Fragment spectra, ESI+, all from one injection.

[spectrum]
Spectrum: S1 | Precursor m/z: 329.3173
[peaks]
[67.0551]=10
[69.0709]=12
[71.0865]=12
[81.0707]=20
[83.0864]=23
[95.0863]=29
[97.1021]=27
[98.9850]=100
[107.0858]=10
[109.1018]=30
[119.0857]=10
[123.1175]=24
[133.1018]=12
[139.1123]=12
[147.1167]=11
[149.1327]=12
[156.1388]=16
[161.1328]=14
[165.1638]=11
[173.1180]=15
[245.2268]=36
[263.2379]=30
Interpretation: Fragments with one fitting formula: 156.1388 C9H18NO+, 123.1175 C9H15+, 119.0857 C9H11+, 109.1018 C8H13+, 107.0858 C8H11+, 97.1021 C7H13+, 95.0863 C7H11+, 83.0864 C6H11+, 81.0707 C6H9+, 67.0551 C5H7+. Collision energy 30.

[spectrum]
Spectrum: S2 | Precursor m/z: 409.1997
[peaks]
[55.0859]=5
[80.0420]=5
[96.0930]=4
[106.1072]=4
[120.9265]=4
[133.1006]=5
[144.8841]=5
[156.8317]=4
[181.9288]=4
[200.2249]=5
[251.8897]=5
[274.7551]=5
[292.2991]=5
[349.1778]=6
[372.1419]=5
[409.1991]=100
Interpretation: Best ion formula, uncertain: C23H30NaO5+. A better scan would help confirm this. Collision energy 30.

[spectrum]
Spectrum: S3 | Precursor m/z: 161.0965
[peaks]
[52.0342]=5
[55.0829]=5
[62.9924]=5
[75.9754]=5
[91.0547]=6 C7H7+ (loss of C4H6O)
[92.0995]=5
[96.8650]=7
[97.8616]=5
[107.9991]=5
[114.9564]=5
[118.0556]=5
[120.0594]=4
[129.0703]=100 C10H9+ (loss of CH4O)
[131.0859]=33 C10H11+ (loss of CH2O)
[152.0763]=5
[152.1355]=5
[161.0959]=11 C11H13O+ precursor
Interpretation: Best ion formula, uncertain: C11H13O+. The call may need more than this one scan. Collision energy 30.
Possible structures for C11H14O2 [M+H-H2O]+ (probability): 4-methoxy-1,2,3,4-tetrahydronaphthalen-1-ol, COC1CCC(O)c2ccccc21, p=7%; 1-(methoxymethyl)-2,3-dihydroinden-1-ol, COCC1(O)CCc2ccccc21, p=4%; none of these, p=89%

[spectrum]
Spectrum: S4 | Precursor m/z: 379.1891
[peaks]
[61.0351]=4
[65.9042]=3
[73.0657]=32 C4H9O+
[74.0691]=6
[86.9262]=3
[90.9774]=3
[94.8575]=3
[96.8652]=6
[97.8959]=3
[106.9509]=4
[133.0072]=3
[166.1229]=3
[180.1900]=3
[184.8891]=5
[203.7798]=3
[232.9490]=3
[292.9313]=3
[307.3113]=3
[311.1265]=4 C17H20NaO4+ (loss of C5H8)
[349.1762]=3
[351.2566]=3
[379.1887]=100 C22H28NaO4+ precursor
Interpretation: Best ion formula, uncertain: C22H28NaO4+. This ion alone may not settle the call. Collision energy 30.

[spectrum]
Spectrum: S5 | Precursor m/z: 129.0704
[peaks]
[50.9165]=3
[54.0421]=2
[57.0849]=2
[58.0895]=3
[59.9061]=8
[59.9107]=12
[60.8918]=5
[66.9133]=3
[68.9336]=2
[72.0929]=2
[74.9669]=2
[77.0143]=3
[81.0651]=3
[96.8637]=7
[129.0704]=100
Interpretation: Best ion formula, uncertain: C10H9+. A better scan would help confirm this. Collision energy 30.

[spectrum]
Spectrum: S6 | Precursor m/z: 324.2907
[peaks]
[57.0709]=40 C4H9+
[67.0552]=59 C5H7+
[69.0709]=16 C5H9+
[81.0707]=100 C6H9+
[83.0864]=14 C6H11+
[93.0706]=13 C7H9+
[95.0863]=99 C7H11+
[96.8644]=16
[97.1017]=14 C7H13+
[107.0861]=16 C8H11+
[109.1018]=63 C8H13+
[114.1098]=10
[121.1019]=20 C9H13+
[123.1170]=54 C9H15+
[127.1122]=34 C8H15O+
[133.1011]=13 C10H13+
[135.1176]=19 C10H15+
[137.1327]=21 C10H17+
[147.1172]=30 C11H15+
[157.1223]=17 C9H17O2+
[184.8891]=14
[307.2638]=33 C20H35O2+ (loss of NH3)
Interpretation: Ion C20H38NO2+, likely [M+NH4]+ of C20H34O2; structure open. Collision energy 30.

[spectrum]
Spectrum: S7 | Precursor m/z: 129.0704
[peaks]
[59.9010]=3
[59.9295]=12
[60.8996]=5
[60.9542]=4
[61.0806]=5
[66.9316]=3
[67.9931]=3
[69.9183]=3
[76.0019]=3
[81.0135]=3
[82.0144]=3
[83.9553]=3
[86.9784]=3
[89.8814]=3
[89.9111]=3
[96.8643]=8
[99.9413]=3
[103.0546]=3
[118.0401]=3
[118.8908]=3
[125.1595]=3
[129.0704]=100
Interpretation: Best ion formula, uncertain: C10H9+. A better scan would help confirm this. Collision energy 30.

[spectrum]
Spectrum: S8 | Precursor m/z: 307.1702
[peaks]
[73.0656]=35 C4H9O+
[84.8865]=11
[90.9773]=100
[91.0549]=71 C7H7+
[96.8641]=15
[99.0531]=11
[105.0342]=29 C7H5O+
[117.0701]=45 C9H9+
[129.0702]=72 C10H9+
[131.0858]=14 C10H11+
[135.0808]=17 C9H11O+
[141.0702]=25 C11H9+
[143.0858]=21 C11H11+
[157.1228]=22 C9H17O2+
[160.9529]=12
[167.0856]=16 C13H11+
[179.0853]=13
[205.1013]=16 C16H13+
[257.1315]=15
[270.7280]=12
[275.1433]=16
[296.3499]=16
Interpretation: Ion C21H23O2+, likely [M+H]+ of C21H22O2; structure open. Collision energy 30.

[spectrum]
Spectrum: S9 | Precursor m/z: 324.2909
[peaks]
[57.0710]=37 C4H9+
[67.0552]=54 C5H7+
[69.0707]=24 C5H9+
[81.0708]=94 C6H9+
[95.0863]=100 C7H11+
[97.1021]=13 C7H13+
[101.0452]=14
[107.0862]=20 C8H11+
[109.1018]=78 C8H13+
[123.1174]=49 C9H15+
[127.1120]=42 C8H15O+
[147.1168]=15 C11H15+
[155.1437]=17 C10H19O+
[175.1784]=14
[181.1596]=19 C12H21O+
[184.8896]=32
[289.2548]=15 C20H33O+ (loss of H2O + NH3)
[307.2644]=19 C20H35O2+ (loss of NH3)
Interpretation: Ion C20H38NO2+, likely [M+NH4]+ of C20H34O2; structure open. Collision energy 30.

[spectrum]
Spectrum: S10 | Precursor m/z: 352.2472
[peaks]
[59.9343]=8
[81.0194]=100 CH5O4+
[94.0270]=21 C3H5NNaO+
[96.8656]=10
[97.8826]=4
[98.1099]=3
[108.0428]=9 C4H7NNaO+
[108.1470]=3
[119.0786]=4
[122.0589]=4
[127.9363]=3
[136.0738]=5 C6H11NNaO+
[137.0422]=4
[150.0894]=14 C7H13NNaO+
[155.1398]=4
[165.1135]=6 C7H17O4+
[194.1161]=37 C9H17NNaO2+
[209.0037]=4
[210.1104]=5 C9H17NNaO3+
[210.9656]=4
[267.1191]=4
Interpretation: Ion C18H35NNaO4+, likely [M+Na]+ of C18H35NO4; structure open. Collision energy 30.
Possible structures for C18H35NO4 [M+Na]+ (probability): CCCCCCCCC1OOC(CCCCCCCC(N)=O)O1 (in silico), p=19%; none of these, p=81%

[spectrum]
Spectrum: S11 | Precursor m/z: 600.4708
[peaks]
[89.0604]=100 C4H9O2+
[89.9961]=4
[133.0861]=58 C6H13O3+
[177.1118]=11
[228.9818]=5
[294.1063]=6
[399.0478]=5
[563.5842]=5
Interpretation: Likely Polidocanol, CCCCCCCCCCCCOCCOCCOCCOCCOCCOCCOCCOCCOCCO or a close isomer (C30H62O10, [M+NH4]+). Collision energy 30.
Possible structures for C30H62O10 [M+NH4]+ (probability): Polidocanol, CCCCCCCCCCCCOCCOCCOCCOCCOCCOCCOCCOCCOCCO, p=86%; none of these, p=14%

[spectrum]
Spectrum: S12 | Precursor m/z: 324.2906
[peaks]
[81.0706]=96 C6H9+
[83.0863]=75 C6H11+
[95.0864]=60 C7H11+
[97.1019]=45 C7H13+
[107.0863]=52 C8H11+
[107.9675]=48
[109.1017]=35 C8H13+
[123.1167]=45 C9H15+
[135.1167]=41 C10H15+
[149.1333]=47 C11H17+
[157.1224]=40 C9H17O2+
[167.1440]=57 C11H19O+
[184.8898]=100
[287.3561]=34
[307.2646]=71 C20H35O2+ (loss of NH3)
Interpretation: Ion formula C20H38NO2+; adduct and structure open. Collision energy 30.

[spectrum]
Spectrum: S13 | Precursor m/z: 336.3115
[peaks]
[57.0710]=10 C4H9+
[60.9556]=11
[64.9787]=12
[69.0708]=15 C5H9+
[81.0704]=11 C6H9+
[83.0867]=9 C6H11+
[89.0605]=100
[95.0864]=16 C7H11+
[96.8660]=9
[107.0710]=10 C4H11O3+
[109.1017]=11 C8H13+
[122.1431]=8
[133.0862]=13
[151.0969]=80 C6H15O4+
[200.8631]=27
[213.1139]=9
[274.3073]=8
[289.1316]=8
[290.9322]=8
[304.9643]=8
[318.2779]=9
[334.2997]=8
Interpretation: Likely Triethylene Glycol Monododecyl Ether, CCCCCCCCCCCCOCCOCCOCCO or a close isomer (C18H38O4, [M+NH4]+). Collision energy 30.
Possible structures for C18H38O4 [M+NH4]+ (probability): Triethylene Glycol Monododecyl Ether, CCCCCCCCCCCCOCCOCCOCCO, p=43%; none of these, p=57%

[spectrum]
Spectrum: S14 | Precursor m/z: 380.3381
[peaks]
[55.0551]=4
[57.0709]=7 C4H9+
[59.0500]=4 C3H7O+
[60.9572]=6
[61.0289]=6 C2H5O2+
[71.0864]=6 C5H11+
[73.0656]=5 C4H9O+
[85.1018]=4 C6H13+
[89.0605]=100
[90.9775]=6
[96.8655]=17
[107.0708]=12 C4H11O3+
[107.9677]=6
[133.0863]=54
[151.0969]=10 C6H15O4+
[177.1124]=9
[178.0659]=5
[184.8899]=4
[195.1231]=50 C8H19O5+
[224.0430]=4
[342.2309]=4
[372.7431]=4
Interpretation: [M+NH4]+ of C20H42O5; a weak lead is 3,6,9,12-Tetraoxatetracosan-1-ol, CCCCCCCCCCCCOCCOCCOCCOCCO or something close to it. Class: Organooxygen compounds. Collision energy 30.
Possible structures for C20H42O5 [M+NH4]+ (probability): 3,6,9,12-Tetraoxatetracosan-1-ol, CCCCCCCCCCCCOCCOCCOCCOCCO, p=65%; 2-[2-[2-(2-dodecan-2-yloxyethoxy)ethoxy]ethoxy]ethanol, CCCCCCCCCCC(C)OCCOCCOCCOCCO, p=9%; 2-[2-[2-(2-dodecan-3-yloxyethoxy)ethoxy]ethoxy]ethanol, CCCCCCCCCC(CC)OCCOCCOCCOCCO, p=6%; none of these, p=20%

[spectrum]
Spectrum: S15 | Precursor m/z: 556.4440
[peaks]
[57.0709]=50 C4H9+
[59.0502]=19 C3H7O+
[71.0865]=80 C5H11+
[73.0658]=9 C4H9O+
[85.1020]=62 C6H13+
[87.0448]=8 C4H7O2+
[89.0605]=100 C4H9O2+
[96.8653]=7
[107.0706]=7 C4H11O3+
[111.9939]=6
[132.9185]=6
[133.0775]=7
[133.0862]=47 C6H13O3+
[154.8434]=6
[177.1124]=12 C8H17O4+
[199.1344]=9 C11H19O3+
[283.2635]=8
[367.9554]=7
[378.7614]=6
[403.0084]=7
[421.9831]=6
[534.3788]=6
Interpretation: Likely Octaethylene glycol monododecyl ether, CCCCCCCCCCCCOCCOCCOCCOCCOCCOCCOCCOCCO or a close isomer (C28H58O9, [M+NH4]+). Class: Organooxygen compounds. Collision energy 30.
Possible structures for C28H58O9 [M+NH4]+ (probability): Octaethylene glycol monododecyl ether, CCCCCCCCCCCCOCCOCCOCCOCCOCCOCCOCCOCCO, p=71%; none of these, p=29%
